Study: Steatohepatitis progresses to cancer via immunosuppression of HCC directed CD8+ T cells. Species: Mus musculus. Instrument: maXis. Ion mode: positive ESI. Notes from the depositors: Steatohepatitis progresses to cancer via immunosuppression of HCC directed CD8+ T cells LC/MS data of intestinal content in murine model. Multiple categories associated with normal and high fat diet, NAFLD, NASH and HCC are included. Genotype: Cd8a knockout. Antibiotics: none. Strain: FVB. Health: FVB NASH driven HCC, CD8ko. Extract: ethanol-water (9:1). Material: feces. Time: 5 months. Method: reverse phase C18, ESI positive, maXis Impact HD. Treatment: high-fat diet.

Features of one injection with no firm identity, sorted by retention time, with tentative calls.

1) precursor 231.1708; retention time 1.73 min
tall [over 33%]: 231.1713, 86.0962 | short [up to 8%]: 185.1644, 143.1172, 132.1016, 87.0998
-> Tentatively H-Ile-Val-OH, CCC(C)C(N)C(=O)NC(C(=O)O)C(C)C or a related isomer (C11H22N2O3, [M+H]+).
Ranked candidates for C11H22N2O3 [M+H]+: H-Ile-Val-OH, CCC(C)C(N)C(=O)NC(C(=O)O)C(C)C, p=0.50; Leucylvaline, CC(C)CC(N)C(=O)NC(C(=O)O)C(C)C, p=0.06; something else, p=0.44
Assigned peaks: 86.0962 C5H12N+; 132.1016 C6H14NO2+ loss of C5H9NO; 185.1644 C10H21N2O+ loss of CH2O2; 231.1713 C11H23N2O3+ precursor

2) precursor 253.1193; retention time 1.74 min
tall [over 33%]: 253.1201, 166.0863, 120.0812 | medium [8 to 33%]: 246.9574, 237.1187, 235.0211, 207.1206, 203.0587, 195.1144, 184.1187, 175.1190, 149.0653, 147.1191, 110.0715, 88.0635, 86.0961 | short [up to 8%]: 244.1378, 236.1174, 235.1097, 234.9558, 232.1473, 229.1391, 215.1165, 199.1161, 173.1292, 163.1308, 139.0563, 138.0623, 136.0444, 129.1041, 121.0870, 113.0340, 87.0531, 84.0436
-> C12H17N2O4+; most likely C12H16N2O4 as [M+H]+. No structure assigned.
Ranked candidates for C12H16N2O4 [M+H]+: Ser-phe, NC(CO)C(=O)NC(Cc1ccccc1)C(=O)O, p=0.14; something else, p=0.86
Assigned peaks: 84.0436 C4H6NO+; 86.0961 C5H12N+; 113.0340 C4H5N2O2+; 120.0812 C8H10N+; 166.0863 C9H12NO2+ loss of C3H5NO2; 195.1144 C10H15N2O2+ loss of C2H2O2; 235.1097 C12H15N2O3+ loss of H2O; 253.1201 C12H17N2O4+ precursor

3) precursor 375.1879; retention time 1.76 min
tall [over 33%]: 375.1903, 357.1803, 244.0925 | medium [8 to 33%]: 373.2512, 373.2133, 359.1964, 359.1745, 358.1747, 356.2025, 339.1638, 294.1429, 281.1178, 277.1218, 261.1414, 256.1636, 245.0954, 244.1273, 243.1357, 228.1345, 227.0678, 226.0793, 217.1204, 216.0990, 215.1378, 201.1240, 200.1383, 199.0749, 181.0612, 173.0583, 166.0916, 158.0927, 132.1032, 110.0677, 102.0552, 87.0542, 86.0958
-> Best ion formula, uncertain: C15H27N4O7+.
Assigned peaks: 86.0958 C5H12N+; 87.0542 C3H7N2O+; 102.0552 C4H8NO2+; 132.1032 C6H14NO2+; 158.0927 C6H12N3O2+; 181.0612 C8H9N2O3+; 199.0749 C13H11O2+; 200.1383 C9H18N3O2+; 201.1240 C9H17N2O3+; 215.1378 C10H19N2O3+; 216.0990 C8H14N3O4+; 217.1204 C9H17N2O4+; 227.0678 C9H11N2O5+; 228.1345 C10H18N3O3+; 243.1357 C11H19N2O4+; 244.0925 C9H14N3O5+; 357.1803 C15H25N4O6+ loss of H2O; 375.1903 C15H27N4O7+ precursor

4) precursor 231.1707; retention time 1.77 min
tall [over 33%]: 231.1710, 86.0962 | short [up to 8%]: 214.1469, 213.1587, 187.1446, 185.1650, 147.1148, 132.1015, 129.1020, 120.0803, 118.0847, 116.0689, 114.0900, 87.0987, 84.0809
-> C11H23N2O3+; most likely C11H22N2O3 as [M+H]+. No structure assigned.
Ranked candidates for C11H22N2O3 [M+H]+: CCCCNCC(=O)NC(C(=O)O)C(C)C, p=0.30; Leucylvaline, CC(C)CC(N)C(=O)NC(C(=O)O)C(C)C, p=0.12; H-Ile-Val-OH, CCC(C)C(N)C(=O)NC(C(=O)O)C(C)C, p=0.07; Valylleucine, CC(C)CC(NC(=O)C(N)C(C)C)C(=O)O, p=0.04; something else, p=0.47
Assigned peaks: 84.0809 C5H10N+; 86.0962 C5H12N+; 132.1015 C6H14NO2+ loss of C5H9NO; 185.1650 C10H21N2O+ loss of CH2O2; 213.1587 C11H21N2O2+ loss of H2O; 231.1710 C11H23N2O3+ precursor

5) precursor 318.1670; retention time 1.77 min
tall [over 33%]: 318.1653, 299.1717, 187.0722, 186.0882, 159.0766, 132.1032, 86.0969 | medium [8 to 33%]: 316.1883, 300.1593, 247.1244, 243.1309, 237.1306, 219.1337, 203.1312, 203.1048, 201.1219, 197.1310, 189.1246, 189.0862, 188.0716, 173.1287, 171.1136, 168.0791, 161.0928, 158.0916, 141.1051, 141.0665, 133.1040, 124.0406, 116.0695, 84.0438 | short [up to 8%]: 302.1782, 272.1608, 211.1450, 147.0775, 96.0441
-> C13H24N3O6+; most likely C13H23N3O6 as [M+H]+. No structure assigned.
Ranked candidates for C13H23N3O6 [M+H]+: Asp-Ala-Ile, CCC(C)C(NC(=O)C(C)NC(=O)C(N)CC(=O)O)C(=O)O, p=0.15; Ala-Asp-Ile, CCC(C)C(NC(=O)C(CC(=O)O)NC(=O)C(C)N)C(=O)O, p=0.07; Gly-Glu-Leu, CC(C)CC(NC(=O)C(CCC(=O)O)NC(=O)CN)C(=O)O, p=0.05; Gly-Glu-Ile, CCC(C)C(NC(=O)C(CCC(=O)O)NC(=O)CN)C(=O)O, p=0.04; Ala-Asp-Leu, CC(C)CC(NC(=O)C(CC(=O)O)NC(=O)C(C)N)C(=O)O, p=0.03; something else, p=0.66
Assigned peaks: 84.0438 C4H6NO+; 86.0969 C5H12N+; 96.0441 C5H6NO+; 116.0695 C5H10NO2+; 124.0406 C6H6NO2+; 132.1032 C6H14NO2+; 141.0665 C6H9N2O2+; 147.0775 C5H11N2O3+; 158.0916 C6H12N3O2+; 159.0766 C6H11N2O3+; 161.0928 C6H13N2O3+; 171.1136 C8H15N2O2+; 173.1287 C8H17N2O2+; 186.0882 C7H12N3O3+; 187.0722 C7H11N2O4+; 188.0716 C11H10NO2+; 189.0862 C7H13N2O4+; 189.1246 C8H17N2O3+; 203.1048 C8H15N2O4+; 211.1450 C11H19N2O2+; 219.1337 C9H19N2O4+ loss of C4H5NO2; 272.1608 C12H22N3O4+ loss of CH2O2; 318.1653 C13H24N3O6+ precursor

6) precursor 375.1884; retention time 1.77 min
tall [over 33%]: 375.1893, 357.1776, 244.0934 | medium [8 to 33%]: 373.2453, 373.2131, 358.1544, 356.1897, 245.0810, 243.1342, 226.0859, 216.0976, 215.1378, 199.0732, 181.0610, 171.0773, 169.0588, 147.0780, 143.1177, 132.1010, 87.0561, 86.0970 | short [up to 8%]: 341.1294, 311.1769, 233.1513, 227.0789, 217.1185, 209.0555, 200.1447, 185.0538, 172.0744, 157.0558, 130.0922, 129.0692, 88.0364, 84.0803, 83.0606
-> C15H27N4O7+; most likely C15H26N4O7 as [M+H]+. No structure assigned. A better scan would help confirm this.
Assigned peaks: 83.0606 C4H7N2+; 84.0803 C5H10N+; 86.0970 C5H12N+; 87.0561 C3H7N2O+; 129.0692 C10H9+; 143.1177 C7H15N2O+; 147.0780 C5H11N2O3+; 171.0773 C7H11N2O3+; 181.0610 C8H9N2O3+; 199.0732 C8H11N2O4+; 200.1447 C14H18N+; 215.1378 C10H19N2O3+; 216.0976 C8H14N3O4+; 217.1185 C9H17N2O4+; 226.0859 C14H12NO2+; 227.0789 C8H11N4O4+; 233.1513 C10H21N2O4+; 243.1342 C11H19N2O4+; 244.0934 C9H14N3O5+; 357.1776 C15H25N4O6+ loss of H2O; 375.1893 C15H27N4O7+ precursor

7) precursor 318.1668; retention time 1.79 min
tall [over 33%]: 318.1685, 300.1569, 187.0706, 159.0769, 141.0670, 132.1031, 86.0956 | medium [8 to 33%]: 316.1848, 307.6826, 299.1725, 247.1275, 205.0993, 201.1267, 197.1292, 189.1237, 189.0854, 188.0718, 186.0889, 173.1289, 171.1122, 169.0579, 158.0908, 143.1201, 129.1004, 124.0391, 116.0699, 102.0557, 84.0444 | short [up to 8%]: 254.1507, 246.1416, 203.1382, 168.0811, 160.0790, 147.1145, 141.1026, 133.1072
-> Best ion formula, uncertain: C13H24N3O6+.
Ranked candidates for C13H23N3O6 [M+H]+: Glu-Gly-Ile, CCC(C)C(NC(=O)CNC(=O)C(N)CCC(=O)O)C(=O)O, p=0.15; Gly-Glu-Ile, CCC(C)C(NC(=O)C(CCC(=O)O)NC(=O)CN)C(=O)O, p=0.09; Gly-Glu-Leu, CC(C)CC(NC(=O)C(CCC(=O)O)NC(=O)CN)C(=O)O, p=0.08; something else, p=0.68
Assigned peaks: 84.0444 C4H6NO+; 86.0956 C5H12N+; 102.0557 C4H8NO2+; 116.0699 C5H10NO2+; 124.0391 C6H6NO2+; 132.1031 C6H14NO2+; 141.0670 C6H9N2O2+; 141.1026 C7H13N2O+; 159.0769 C6H11N2O3+; 168.0811 C12H10N+; 171.1122 C8H15N2O2+; 173.1289 C8H17N2O2+; 187.0706 C7H11N2O4+; 189.1237 C8H17N2O3+; 197.1292 C10H17N2O2+; 203.1382 C9H19N2O3+; 205.0993 C11H13N2O2+; 247.1275 C10H19N2O5+ loss of C3H5NO; 254.1507 C12H20N3O3+ loss of CH2O2 + H2O; 300.1569 C13H22N3O5+ loss of H2O; 318.1685 C13H24N3O6+ precursor

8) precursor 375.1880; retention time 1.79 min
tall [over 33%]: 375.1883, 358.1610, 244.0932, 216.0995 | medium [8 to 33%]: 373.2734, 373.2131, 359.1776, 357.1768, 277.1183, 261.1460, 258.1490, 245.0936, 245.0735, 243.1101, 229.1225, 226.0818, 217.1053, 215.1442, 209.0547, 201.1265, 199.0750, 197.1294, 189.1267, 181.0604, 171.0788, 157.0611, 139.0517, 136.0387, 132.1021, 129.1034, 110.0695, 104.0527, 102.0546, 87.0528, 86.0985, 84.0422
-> Best ion formula, uncertain: C15H27N4O7+.
Ranked candidates for C15H26N4O7 [M+H]+: Asn-Glu-Ile, CCC(C)C(NC(=O)C(CCC(=O)O)NC(=O)C(N)CC(N)=O)C(=O)O, p=0.14; Glu-Asn-Leu, CC(C)CC(NC(=O)C(CC(N)=O)NC(=O)C(N)CCC(=O)O)C(=O)O, p=0.07; Glu-Asn-Ile, CCC(C)C(NC(=O)C(CC(N)=O)NC(=O)C(N)CCC(=O)O)C(=O)O, p=0.03; something else, p=0.76
Assigned peaks: 102.0546 C4H8NO2+; 129.1034 C6H13N2O+; 132.1021 C6H14NO2+; 136.0387 C7H6NO2+; 139.0517 C6H7N2O2+; 157.0611 C6H9N2O3+; 181.0604 C8H9N2O3+; 189.1267 C13H17O+; 197.1294 C10H17N2O2+; 199.0750 C13H11O2+; 226.0818 C9H12N3O4+; 243.1101 C9H15N4O4+; 244.0932 C9H14N3O5+; 261.1460 C11H21N2O5+; 277.1183 C14H17N2O4+ loss of CH10N2O3; 357.1768 C15H25N4O6+ loss of H2O; 358.1610 C15H24N3O7+ loss of NH3; 375.1883 C15H27N4O7+ precursor

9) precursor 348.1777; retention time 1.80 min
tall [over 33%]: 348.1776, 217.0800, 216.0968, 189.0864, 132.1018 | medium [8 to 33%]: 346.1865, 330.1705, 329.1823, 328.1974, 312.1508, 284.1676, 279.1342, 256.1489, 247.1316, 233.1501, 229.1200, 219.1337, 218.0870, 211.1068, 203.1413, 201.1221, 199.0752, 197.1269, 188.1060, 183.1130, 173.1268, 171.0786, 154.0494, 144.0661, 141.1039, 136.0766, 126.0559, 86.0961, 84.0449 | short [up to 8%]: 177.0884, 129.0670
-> C14H26N3O7+; most likely C14H25N3O7 as [M+H]+. No structure assigned.
Assigned peaks: 84.0449 C4H6NO+; 86.0961 C5H12N+; 126.0559 C6H8NO2+; 129.0670 C5H9N2O2+; 132.1018 C6H14NO2+; 136.0766 C8H10NO+; 144.0661 C6H10NO3+; 154.0494 C7H8NO3+; 177.0884 C6H13N2O4+; 183.1130 C9H15N2O2+; 188.1060 C12H14NO+; 189.0864 C7H13N2O4+; 199.0752 C13H11O2+; 201.1221 C9H17N2O3+; 211.1068 C10H15N2O3+; 216.0968 C8H14N3O4+; 219.1337 C9H19N2O4+; 229.1200 C10H17N2O4+; 233.1501 C10H21N2O4+; 256.1489 C8H22N3O6+ loss of C6H4O; 348.1776 C14H26N3O7+ precursor

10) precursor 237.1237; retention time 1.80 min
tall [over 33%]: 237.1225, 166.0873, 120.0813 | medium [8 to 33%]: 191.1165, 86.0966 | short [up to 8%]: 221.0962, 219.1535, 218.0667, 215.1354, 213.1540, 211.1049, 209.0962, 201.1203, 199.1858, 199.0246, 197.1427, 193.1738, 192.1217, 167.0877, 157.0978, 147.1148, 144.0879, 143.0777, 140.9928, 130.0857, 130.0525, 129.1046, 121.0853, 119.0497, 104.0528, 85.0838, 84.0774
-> Tentatively Ala-phe, CC(N)C(=O)NC(Cc1ccccc1)C(=O)O or a related isomer (C12H16N2O3, [M+H]+). A better scan would help confirm this.
Ranked candidates for C12H16N2O3 [M+H]+: Ala-phe, CC(N)C(=O)NC(Cc1ccccc1)C(=O)O, p=0.30; beta-Ala-Phe, NCCC(=O)NC(Cc1ccccc1)C(=O)O, p=0.16; something else, p=0.54
Assigned peaks: 86.0966 C5H12N+; 120.0813 C8H10N+; 130.0857 C6H12NO2+; 157.0978 C7H13N2O2+ loss of C5H4O; 166.0873 C9H12NO2+ loss of C3H5NO; 237.1225 C12H17N2O3+ precursor

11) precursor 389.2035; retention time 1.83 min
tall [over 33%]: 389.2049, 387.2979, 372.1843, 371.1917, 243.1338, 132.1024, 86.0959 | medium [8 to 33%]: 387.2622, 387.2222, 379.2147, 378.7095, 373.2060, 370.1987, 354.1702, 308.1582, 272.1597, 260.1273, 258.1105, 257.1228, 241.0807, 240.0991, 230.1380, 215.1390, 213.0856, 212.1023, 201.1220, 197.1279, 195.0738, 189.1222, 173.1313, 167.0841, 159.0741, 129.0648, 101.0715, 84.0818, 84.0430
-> C16H29N4O7+; most likely C16H28N4O7 as [M+H]+. No structure assigned.
Assigned peaks: 84.0818 C5H10N+; 86.0959 C5H12N+; 101.0715 C4H9N2O+; 129.0648 C5H9N2O2+; 132.1024 C6H14NO2+; 189.1222 C8H17N2O3+; 195.0738 C4H11N4O5+; 197.1279 C10H17N2O2+; 201.1220 C9H17N2O3+; 212.1023 C9H14N3O3+; 213.0856 C9H13N2O4+; 215.1390 C10H19N2O3+; 230.1380 C11H20NO4+; 240.0991 C10H14N3O4+; 241.0807 C10H13N2O5+; 243.1338 C11H19N2O4+; 272.1597 C12H22N3O4+; 371.1917 C16H27N4O6+ loss of H2O; 389.2049 C16H29N4O7+ precursor

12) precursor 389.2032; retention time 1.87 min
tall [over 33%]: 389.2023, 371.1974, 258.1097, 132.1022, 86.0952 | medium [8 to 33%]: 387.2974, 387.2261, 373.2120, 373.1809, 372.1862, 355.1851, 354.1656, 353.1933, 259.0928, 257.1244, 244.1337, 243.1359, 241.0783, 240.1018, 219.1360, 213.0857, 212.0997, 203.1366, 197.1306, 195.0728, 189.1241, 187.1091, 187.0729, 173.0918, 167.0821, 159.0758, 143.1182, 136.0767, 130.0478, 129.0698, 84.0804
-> C16H29N4O7+; most likely C16H28N4O7 as [M+H]+. No structure assigned. A better scan would help confirm this.
Ranked candidates for C16H28N4O7 [M+H]+: Glu-Gln-Ile, CCC(C)C(NC(=O)C(CCC(N)=O)NC(=O)C(N)CCC(=O)O)C(=O)O, p=0.12; Glu-Gln-Leu, CC(C)CC(NC(=O)C(CCC(N)=O)NC(=O)C(N)CCC(=O)O)C(=O)O, p=0.05; CCC(C)C(NC(=O)C(C)NC(=O)CNC(=O)C(N)CCC(=O)O)C(=O)O (in silico), p=0.04; Gln-Glu-Leu, CC(C)CC(NC(=O)C(CCC(=O)O)NC(=O)C(N)CCC(N)=O)C(=O)O, p=0.03; CC(C)CC(NC(=O)C(C)NC(=O)CNC(=O)C(N)CCC(=O)O)C(=O)O (in silico), p=0.03; something else, p=0.73
Assigned peaks: 84.0804 C5H10N+; 129.0698 C10H9+; 132.1022 C6H14NO2+; 136.0767 C8H10NO+; 143.1182 C7H15N2O+; 159.0758 C6H11N2O3+; 167.0821 C8H11N2O2+; 173.0918 C7H13N2O3+; 187.0729 C7H11N2O4+; 187.1091 C8H15N2O3+; 189.1241 C8H17N2O3+; 195.0728 C4H11N4O5+; 213.0857 C9H13N2O4+; 219.1360 C9H19N2O4+; 240.1018 C15H14NO2+; 241.0783 C5H13N4O7+; 243.1359 C11H19N2O4+; 244.1337 C15H18NO2+; 257.1244 C10H17N4O4+; 258.1097 C10H16N3O5+; 259.0928 C10H15N2O6+; 354.1656 C16H24N3O6+ loss of H2O + NH3; 389.2023 C16H29N4O7+ precursor

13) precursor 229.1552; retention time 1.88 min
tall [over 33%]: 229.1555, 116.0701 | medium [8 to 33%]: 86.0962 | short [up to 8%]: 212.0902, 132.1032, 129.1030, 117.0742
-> Tentatively H-Ile-Pro-OH, CCC(C)C(N)C(=O)N1CCCC1C(=O)O or a related isomer (C11H20N2O3, [M+H]+). Likely class: Carboxylic acids and derivatives.
Ranked candidates for C11H20N2O3 [M+H]+: H-Ile-Pro-OH, CCC(C)C(N)C(=O)N1CCCC1C(=O)O, p=0.09; Leucylproline, CC(C)CC(N)C(=O)N1CCCC1C(=O)O, p=0.09; something else, p=0.82
Assigned peaks: 86.0962 C5H12N+; 116.0701 C5H10NO2+; 229.1555 C11H21N2O3+ precursor

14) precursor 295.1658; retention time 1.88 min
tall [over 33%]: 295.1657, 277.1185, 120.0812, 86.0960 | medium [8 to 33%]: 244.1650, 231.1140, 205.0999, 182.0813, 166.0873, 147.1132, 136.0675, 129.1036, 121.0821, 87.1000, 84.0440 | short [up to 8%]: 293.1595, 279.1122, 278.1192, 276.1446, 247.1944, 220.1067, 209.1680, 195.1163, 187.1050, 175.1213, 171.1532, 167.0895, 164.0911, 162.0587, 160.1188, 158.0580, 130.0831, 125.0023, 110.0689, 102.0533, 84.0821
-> Likely H-Leu-Tyr-OH, CC(C)CC(N)C(=O)NC(Cc1ccc(O)cc1)C(=O)O or a close isomer (C15H22N2O4, [M+H]+).
Ranked candidates for C15H22N2O4 [M+H]+: H-Leu-Tyr-OH, CC(C)CC(N)C(=O)NC(Cc1ccc(O)cc1)C(=O)O, p=0.20; Ile-Tyr, CCC(C)C(N)C(=O)NC(Cc1ccc(O)cc1)C(=O)O, p=0.10; something else, p=0.70
Assigned peaks: 84.0440 C4H6NO+; 84.0821 C5H10N+; 86.0960 C5H12N+; 120.0812 C8H10N+; 129.1036 C6H13N2O+; 147.1132 C6H15N2O2+; 164.0911 C6H14NO4+; 166.0873 C9H12NO2+; 182.0813 C9H12NO3+; 231.1140 C13H15N2O2+ loss of C2H8O2; 295.1657 C15H23N2O4+ precursor

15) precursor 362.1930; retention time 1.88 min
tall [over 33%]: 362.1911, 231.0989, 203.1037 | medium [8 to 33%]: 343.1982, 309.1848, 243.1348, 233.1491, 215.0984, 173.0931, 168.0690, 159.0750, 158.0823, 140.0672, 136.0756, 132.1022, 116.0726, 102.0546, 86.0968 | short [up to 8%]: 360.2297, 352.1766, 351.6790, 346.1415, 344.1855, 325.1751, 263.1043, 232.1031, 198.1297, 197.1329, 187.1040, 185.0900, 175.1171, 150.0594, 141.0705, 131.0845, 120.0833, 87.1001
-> C15H28N3O7+; most likely C15H27N3O7 as [M+H]+. No structure assigned. A better scan would help confirm this.
Ranked candidates for C15H27N3O7 [M+H]+: Glu-Thr-Ile, CCC(C)C(NC(=O)C(NC(=O)C(N)CCC(=O)O)C(C)O)C(=O)O, p=0.07; Thr-Glu-Ile, CCC(C)C(NC(=O)C(CCC(=O)O)NC(=O)C(N)C(C)O)C(=O)O, p=0.04; something else, p=0.89
Assigned peaks: 86.0968 C5H12N+; 102.0546 C4H8NO2+; 131.0845 C10H11+; 132.1022 C6H14NO2+; 136.0756 C8H10NO+; 141.0705 C11H9+; 158.0823 C7H12NO3+; 173.0931 C7H13N2O3+; 198.1297 C14H16N+; 203.1037 C8H15N2O4+; 231.0989 C9H15N2O5+; 233.1491 C10H21N2O4+; 243.1348 C11H19N2O4+; 263.1043 C13H15N2O4+ loss of C2H13NO3; 362.1911 C15H28N3O7+ precursor

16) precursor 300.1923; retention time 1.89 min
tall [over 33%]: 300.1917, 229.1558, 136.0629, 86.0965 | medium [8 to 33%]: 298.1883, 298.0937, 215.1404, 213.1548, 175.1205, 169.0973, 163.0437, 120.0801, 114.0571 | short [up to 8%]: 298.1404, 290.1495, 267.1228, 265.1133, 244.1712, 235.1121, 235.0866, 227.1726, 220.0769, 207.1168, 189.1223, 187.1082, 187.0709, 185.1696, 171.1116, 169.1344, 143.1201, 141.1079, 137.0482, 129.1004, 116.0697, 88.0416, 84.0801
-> Best ion formula, uncertain: C14H26N3O4+.
Ranked candidates for C14H25N3O4 [M+H]+: Ala-Pro-Ile, CCC(C)C(NC(=O)C1CCCN1C(=O)C(C)N)C(=O)O, p=0.19; something else, p=0.81
Assigned peaks: 84.0801 C5H10N+; 86.0965 C5H12N+; 116.0697 C5H10NO2+; 120.0801 C8H10N+; 169.0973 C8H13N2O2+; 169.1344 C9H17N2O+; 187.0709 C7H11N2O4+; 187.1082 C8H15N2O3+; 189.1223 C8H17N2O3+; 215.1404 C10H19N2O3+ loss of C4H7NO; 229.1558 C11H21N2O3+ loss of C3H5NO; 300.1917 C14H26N3O4+ precursor
